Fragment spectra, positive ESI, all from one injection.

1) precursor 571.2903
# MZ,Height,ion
471.2967,39,
472.3103,33,
473.3276,109,C27H46NaO5+ (loss of H2O4S)
474.3462,36,
489.3194,227,C27H46NaO6+ (loss of H2O3S)
490.3321,55,
491.1835,30,
491.3302,1000,C27H48NaO6+ (loss of SO3)
492.3376,266,
493.3465,56,
Result: Ion formula probably C27H48NaO9S+. This scan alone may not settle the call. It comes off at 267 s.
Structure candidates for C27H48O9S [M+Na]+, most likely first: 5beta-scymnol sulfate, CC(CCC(O)C(CO)COS(=O)(=O)O)C1CCC2C3C(O)CC4CC(O)CCC4(C)C3CC(O)C12C 15%; CC(CO)CCCC(C)C1C(O)C(OS(=O)(=O)O)C2C3CC(O)C4(O)CC(O)CCC4(C)C3CCC12C 3%; something else 82%

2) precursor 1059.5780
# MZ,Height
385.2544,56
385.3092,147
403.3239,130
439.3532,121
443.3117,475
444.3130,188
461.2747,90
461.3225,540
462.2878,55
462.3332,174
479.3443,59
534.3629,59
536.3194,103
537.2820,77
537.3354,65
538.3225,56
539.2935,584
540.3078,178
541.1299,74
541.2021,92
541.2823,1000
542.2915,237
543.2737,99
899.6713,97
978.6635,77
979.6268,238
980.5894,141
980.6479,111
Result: The ion is C52H92NaO16S2+. This ion alone may not settle the call. Much of the strong signal is not assigned to this ion. It comes off at 277 s.

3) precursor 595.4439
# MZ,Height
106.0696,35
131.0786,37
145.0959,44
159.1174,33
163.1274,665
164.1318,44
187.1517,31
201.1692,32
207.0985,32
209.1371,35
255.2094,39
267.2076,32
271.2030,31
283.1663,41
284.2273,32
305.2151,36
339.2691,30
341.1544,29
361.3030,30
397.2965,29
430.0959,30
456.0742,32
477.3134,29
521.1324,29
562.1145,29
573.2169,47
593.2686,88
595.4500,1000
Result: Low-mass fragments fit 159.1174 C12H15+, 145.0959 C6H13N2O2+. It comes off at 244 s.

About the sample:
Source given for the study: animalia
Acquired on: maXis
Preparation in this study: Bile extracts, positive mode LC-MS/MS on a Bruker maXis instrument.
Method: positive mode LC-MS/MS, maXis
Material: bile
Study: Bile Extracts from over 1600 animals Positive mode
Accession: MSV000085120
